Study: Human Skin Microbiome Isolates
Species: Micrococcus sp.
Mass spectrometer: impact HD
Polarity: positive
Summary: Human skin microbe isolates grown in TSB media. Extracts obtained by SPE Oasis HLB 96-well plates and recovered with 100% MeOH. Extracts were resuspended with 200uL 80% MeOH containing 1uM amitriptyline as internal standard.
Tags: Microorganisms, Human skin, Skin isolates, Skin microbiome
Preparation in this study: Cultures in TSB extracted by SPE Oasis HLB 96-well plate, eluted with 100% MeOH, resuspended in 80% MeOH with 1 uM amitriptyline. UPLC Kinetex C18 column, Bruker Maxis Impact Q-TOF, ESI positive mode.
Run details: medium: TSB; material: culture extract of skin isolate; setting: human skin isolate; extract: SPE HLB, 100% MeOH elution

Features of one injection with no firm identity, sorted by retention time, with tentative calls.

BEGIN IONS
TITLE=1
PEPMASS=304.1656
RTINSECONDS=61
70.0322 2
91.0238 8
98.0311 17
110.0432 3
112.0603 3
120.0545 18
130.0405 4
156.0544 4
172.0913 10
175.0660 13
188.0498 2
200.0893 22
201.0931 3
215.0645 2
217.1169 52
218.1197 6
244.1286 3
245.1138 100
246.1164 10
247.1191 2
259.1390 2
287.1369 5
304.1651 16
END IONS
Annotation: Reads as magnesium adduct ion (MgC14H29O3Cl+). Estimated probability 0.91.

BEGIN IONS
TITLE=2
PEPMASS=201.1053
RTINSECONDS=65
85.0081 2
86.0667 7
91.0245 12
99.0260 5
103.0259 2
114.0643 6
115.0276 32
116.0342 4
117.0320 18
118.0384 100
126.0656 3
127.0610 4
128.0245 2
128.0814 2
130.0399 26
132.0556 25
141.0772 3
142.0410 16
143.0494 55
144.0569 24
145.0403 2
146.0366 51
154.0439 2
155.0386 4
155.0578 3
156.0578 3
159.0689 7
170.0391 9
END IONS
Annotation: Formula: undetermined. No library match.

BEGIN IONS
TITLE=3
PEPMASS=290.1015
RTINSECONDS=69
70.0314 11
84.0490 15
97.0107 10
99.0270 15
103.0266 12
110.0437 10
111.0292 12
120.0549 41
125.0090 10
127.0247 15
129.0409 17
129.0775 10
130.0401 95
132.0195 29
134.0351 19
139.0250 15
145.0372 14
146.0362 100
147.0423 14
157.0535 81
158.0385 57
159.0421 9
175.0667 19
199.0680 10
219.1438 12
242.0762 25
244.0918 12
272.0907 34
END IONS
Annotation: Precursor loses H2O to 272.0907. By mass alone: 130.0401 C7H4N3+. Formula: undetermined. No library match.

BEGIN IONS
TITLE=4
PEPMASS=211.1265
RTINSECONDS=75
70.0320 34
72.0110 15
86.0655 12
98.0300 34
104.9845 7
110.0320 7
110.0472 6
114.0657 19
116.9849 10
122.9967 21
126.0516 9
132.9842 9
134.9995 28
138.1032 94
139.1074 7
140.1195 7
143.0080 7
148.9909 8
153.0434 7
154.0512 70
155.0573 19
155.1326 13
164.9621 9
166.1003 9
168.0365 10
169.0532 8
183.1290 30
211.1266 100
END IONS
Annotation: By mass alone: 114.0657 C4H8N3O+. Formula: undetermined. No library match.

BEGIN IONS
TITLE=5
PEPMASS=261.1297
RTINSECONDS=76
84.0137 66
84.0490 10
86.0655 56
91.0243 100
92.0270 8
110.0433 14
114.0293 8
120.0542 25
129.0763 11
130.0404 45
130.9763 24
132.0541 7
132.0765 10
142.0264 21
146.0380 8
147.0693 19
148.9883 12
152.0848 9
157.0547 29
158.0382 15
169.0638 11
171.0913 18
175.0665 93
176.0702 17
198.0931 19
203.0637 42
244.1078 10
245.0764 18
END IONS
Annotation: Formula: undetermined. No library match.

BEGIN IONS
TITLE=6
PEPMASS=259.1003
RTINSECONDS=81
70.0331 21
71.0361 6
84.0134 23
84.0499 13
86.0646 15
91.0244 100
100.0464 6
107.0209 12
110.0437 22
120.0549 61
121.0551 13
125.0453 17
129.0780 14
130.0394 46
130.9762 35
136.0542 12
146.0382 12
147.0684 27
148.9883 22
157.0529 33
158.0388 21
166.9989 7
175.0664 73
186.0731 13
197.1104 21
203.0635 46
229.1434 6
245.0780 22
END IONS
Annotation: By mass alone: 130.0394 C7H4N3+. Formula: undetermined. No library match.

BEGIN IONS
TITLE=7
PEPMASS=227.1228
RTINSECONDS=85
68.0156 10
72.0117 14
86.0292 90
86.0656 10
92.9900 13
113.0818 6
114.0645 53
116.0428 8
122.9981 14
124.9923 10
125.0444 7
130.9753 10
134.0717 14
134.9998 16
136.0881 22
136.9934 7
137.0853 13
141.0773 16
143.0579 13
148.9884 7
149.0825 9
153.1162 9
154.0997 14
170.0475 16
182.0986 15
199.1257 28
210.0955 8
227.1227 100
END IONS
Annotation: The ion at 114.0645 would be the monomer if this is a proton-bound dimer. By mass alone: 113.0818 C4H9N4+. Formula: undetermined. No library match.

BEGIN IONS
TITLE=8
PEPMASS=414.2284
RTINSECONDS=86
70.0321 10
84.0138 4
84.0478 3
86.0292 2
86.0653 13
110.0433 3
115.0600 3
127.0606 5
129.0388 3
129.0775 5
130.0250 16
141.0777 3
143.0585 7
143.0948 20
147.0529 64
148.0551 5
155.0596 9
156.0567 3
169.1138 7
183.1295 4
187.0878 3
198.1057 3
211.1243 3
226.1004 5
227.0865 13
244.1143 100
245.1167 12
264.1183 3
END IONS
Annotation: Reads as magnesium adduct ion (MgC18H36N3O4S+). Estimated probability 0.63.

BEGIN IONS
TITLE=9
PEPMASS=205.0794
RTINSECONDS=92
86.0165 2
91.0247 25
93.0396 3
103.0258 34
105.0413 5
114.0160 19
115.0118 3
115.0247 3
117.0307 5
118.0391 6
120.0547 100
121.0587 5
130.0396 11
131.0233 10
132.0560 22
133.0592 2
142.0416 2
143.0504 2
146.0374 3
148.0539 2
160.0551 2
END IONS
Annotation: Precursor loses C3H9NO2 to 114.0160. Formula: undetermined. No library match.

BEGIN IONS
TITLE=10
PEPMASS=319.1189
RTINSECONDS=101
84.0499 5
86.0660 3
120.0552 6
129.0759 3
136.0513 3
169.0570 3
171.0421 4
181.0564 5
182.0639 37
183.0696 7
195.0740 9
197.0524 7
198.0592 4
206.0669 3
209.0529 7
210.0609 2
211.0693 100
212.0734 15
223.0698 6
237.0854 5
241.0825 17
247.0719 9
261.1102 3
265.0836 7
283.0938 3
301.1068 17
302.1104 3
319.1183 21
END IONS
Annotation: Precursor loses H2O to 301.1068. By mass alone: 120.0552 C6H6N3+. Formula: undetermined. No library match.

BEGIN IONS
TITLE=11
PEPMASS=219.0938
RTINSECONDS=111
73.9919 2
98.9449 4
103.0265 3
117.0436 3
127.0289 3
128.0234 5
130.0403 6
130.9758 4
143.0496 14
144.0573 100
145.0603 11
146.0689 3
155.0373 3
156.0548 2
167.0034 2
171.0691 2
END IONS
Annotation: Reads as inorganic or metal-containing ion. This scan alone may not settle the call. Estimated probability 0.76.

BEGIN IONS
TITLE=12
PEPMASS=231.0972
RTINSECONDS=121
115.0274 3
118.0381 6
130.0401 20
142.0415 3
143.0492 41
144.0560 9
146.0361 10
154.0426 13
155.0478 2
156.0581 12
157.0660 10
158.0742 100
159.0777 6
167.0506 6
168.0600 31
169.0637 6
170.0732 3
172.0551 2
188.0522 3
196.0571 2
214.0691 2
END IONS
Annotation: By mass alone: 130.0401 C7H4N3+. Formula: undetermined. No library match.

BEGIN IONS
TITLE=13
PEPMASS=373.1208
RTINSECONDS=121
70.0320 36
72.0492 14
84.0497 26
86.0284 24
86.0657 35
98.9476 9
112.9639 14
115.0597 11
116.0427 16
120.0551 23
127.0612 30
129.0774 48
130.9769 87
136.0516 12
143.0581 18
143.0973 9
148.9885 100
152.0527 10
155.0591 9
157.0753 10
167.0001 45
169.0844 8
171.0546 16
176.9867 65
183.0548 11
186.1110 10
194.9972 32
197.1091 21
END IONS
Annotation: By mass alone: 120.0551 C6H6N3+. Formula: undetermined. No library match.

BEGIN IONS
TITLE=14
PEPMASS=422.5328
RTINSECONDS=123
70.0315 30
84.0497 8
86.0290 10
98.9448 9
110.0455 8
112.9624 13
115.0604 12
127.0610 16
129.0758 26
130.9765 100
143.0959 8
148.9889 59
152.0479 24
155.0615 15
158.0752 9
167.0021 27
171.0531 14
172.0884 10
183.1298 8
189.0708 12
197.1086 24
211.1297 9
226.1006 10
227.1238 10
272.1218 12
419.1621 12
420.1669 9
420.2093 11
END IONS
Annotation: Reads as inorganic or metal-containing ion. This scan alone may not settle the call. Estimated probability 0.78.

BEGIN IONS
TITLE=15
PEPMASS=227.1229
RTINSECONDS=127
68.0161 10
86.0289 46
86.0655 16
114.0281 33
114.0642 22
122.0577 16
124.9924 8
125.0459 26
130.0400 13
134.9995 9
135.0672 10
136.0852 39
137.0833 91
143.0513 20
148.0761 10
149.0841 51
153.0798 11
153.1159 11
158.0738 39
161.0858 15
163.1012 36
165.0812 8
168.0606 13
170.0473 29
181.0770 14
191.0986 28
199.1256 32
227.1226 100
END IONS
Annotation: Formula: undetermined. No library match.

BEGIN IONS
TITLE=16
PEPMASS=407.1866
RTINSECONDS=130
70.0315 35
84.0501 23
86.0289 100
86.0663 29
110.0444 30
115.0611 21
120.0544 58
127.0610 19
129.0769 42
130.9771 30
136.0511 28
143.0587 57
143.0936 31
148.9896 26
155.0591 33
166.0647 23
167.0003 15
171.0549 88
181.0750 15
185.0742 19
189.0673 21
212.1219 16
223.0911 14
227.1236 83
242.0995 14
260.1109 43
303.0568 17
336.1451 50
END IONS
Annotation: Precursor loses C6H12O6 to 227.1236. Formula: undetermined. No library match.

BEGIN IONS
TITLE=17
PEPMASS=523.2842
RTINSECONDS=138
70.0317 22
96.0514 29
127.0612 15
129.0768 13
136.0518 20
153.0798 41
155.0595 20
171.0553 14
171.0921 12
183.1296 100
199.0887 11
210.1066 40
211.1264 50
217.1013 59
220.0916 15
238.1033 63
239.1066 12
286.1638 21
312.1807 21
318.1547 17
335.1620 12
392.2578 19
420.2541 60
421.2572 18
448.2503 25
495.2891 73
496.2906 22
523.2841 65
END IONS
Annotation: Precursor loses CO to 495.2891, C2H5NO2 to 448.2503. By mass alone: 171.0921 C11H11N2+. Formula: undetermined. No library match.

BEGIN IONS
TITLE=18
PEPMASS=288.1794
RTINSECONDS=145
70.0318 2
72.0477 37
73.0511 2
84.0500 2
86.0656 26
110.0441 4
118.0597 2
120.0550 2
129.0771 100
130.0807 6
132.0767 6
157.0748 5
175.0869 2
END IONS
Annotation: Reads as magnesium adduct ion (MgC13H28O5+). Estimated probability 0.64.

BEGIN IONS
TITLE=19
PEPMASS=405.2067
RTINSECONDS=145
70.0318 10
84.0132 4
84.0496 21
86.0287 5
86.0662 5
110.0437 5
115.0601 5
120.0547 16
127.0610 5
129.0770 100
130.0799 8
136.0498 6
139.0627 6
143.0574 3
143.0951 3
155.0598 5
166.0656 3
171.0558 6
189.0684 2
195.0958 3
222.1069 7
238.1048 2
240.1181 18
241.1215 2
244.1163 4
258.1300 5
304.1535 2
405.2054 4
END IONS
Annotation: Reads as magnesium adduct ion (MgC14H34N2O8Na+). Estimated probability 0.58.
